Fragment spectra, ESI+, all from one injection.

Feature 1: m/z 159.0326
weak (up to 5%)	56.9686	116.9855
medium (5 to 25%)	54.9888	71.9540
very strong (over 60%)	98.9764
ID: Likely inorganic or metal-containing ion. Elutes at 18.3 min.

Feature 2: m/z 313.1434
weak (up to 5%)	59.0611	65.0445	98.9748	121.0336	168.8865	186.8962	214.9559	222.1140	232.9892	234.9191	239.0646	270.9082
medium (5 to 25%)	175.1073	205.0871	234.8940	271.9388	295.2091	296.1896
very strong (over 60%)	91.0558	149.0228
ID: Likely Benzyl butyl phthalate, CCCCOC(=O)c1ccccc1C(=O)OCc1ccccc1 or a close isomer (C19H20O4, [M+H]+). This scan alone may not settle the call. Elutes at 18.4 min.
Possible structures for C19H20O4 [M+H]+ (probability): 0.72 Benzyl butyl phthalate, CCCCOC(=O)c1ccccc1C(=O)OCc1ccccc1; 0.28 other
Peak formulas, by exact mass: m/z 205.0871 C12H13O3+; m/z 149.0228 C8H5O3+

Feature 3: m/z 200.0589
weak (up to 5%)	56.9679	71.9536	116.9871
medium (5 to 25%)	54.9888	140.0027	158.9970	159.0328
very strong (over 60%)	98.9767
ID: Reads as calcium adduct ion (CaC7H14NO3+). Elutes at 18.5 min.

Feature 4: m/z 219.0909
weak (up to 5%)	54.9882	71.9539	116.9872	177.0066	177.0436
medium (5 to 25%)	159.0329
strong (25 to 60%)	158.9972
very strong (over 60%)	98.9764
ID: Likely metal adduct ion. Elutes at 18.6 min.

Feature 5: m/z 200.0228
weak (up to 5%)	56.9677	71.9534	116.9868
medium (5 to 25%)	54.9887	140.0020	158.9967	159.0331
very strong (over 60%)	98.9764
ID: Reads as calcium adduct ion (CaC6H10NO4+). Elutes at 19.7 min.

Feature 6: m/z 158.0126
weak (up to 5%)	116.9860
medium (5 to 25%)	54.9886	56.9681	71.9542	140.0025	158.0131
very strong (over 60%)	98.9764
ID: Likely inorganic or metal-containing ion. Elutes at 18.6 min.

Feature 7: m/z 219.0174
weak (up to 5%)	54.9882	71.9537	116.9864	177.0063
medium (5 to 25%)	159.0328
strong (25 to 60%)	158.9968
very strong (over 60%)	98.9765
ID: Likely metal adduct ion. Elutes at 18.5 min.

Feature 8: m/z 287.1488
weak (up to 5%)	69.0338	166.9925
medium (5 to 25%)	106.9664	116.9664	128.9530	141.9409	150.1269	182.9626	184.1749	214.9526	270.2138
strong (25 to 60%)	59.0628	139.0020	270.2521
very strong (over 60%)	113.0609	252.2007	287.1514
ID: Best ion formula, uncertain: C14H23O6+. This scan alone may not settle the call. Elutes at 19.5 min.

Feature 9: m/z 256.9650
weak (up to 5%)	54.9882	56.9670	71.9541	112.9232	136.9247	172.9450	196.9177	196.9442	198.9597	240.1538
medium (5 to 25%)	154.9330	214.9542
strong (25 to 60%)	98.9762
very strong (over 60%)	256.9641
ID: Likely inorganic or metal-containing ion. Elutes at 18.6 min.

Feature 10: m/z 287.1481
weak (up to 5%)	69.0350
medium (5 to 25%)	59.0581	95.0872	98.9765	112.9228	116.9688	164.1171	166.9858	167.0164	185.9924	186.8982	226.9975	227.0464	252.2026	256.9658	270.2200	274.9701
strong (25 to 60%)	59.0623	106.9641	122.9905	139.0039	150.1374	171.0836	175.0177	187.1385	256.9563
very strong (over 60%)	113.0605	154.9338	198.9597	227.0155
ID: Best ion formula, uncertain: C14H23O6+. Some main peaks are unassigned, so the spectrum may be mixed. Elutes at 18.6 min.

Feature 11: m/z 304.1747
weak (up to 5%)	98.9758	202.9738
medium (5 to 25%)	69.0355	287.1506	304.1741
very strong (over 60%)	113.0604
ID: [M+NH4]+ of C14H22O6, probably C=C(C)C(=O)OCCOCCOCCOC(=O)C(=C)C. Elutes at 18.5 min.
Possible structures for C14H22O6 [M+NH4]+ (probability): 0.79 C=C(C)C(=O)OCCOCCOCCOC(=O)C(=C)C; 0.21 other
Peak formulas, by exact mass: m/z 304.1741 C14H26NO6+ (precursor); m/z 287.1506 C14H23O6+; m/z 113.0604 C6H9O2+

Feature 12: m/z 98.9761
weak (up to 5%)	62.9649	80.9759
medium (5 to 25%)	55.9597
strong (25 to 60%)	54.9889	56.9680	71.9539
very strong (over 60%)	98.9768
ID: Likely inorganic or metal-containing ion. Elutes at 18.3 min.

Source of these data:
Sample origin: Homo sapiens
Study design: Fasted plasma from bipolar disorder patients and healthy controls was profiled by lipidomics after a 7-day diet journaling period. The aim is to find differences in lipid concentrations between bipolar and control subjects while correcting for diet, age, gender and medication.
Method: positive mode QTOF
Material: fasted plasma
Clinical group: bipolar disorder (type I)
Title: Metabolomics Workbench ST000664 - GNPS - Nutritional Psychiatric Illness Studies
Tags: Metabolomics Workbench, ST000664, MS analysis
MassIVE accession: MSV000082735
